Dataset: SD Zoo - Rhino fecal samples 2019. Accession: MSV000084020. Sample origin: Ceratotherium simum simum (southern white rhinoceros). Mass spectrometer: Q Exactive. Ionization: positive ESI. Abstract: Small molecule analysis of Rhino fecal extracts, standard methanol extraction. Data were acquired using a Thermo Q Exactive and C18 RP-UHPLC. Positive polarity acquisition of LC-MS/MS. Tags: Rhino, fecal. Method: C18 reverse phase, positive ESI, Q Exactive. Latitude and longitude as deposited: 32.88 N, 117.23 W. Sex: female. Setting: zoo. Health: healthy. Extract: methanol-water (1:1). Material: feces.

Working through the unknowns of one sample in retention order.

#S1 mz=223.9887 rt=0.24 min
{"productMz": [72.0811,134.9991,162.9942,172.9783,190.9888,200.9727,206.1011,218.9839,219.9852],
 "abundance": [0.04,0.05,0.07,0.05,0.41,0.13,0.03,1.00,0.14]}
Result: Likely metal adduct ion. Confidence 0.58.

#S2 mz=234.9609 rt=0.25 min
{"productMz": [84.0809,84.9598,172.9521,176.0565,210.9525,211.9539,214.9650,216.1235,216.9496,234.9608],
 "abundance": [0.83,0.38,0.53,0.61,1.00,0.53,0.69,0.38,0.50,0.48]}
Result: Likely inorganic or metal-containing ion. Confidence 0.80.

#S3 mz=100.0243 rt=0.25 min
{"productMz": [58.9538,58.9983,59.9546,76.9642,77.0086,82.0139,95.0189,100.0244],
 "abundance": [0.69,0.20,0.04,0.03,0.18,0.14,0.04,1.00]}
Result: Probably not a sample metabolite as such: magnesium adduct ion, MgC2H6NO2+. Confidence 0.74.
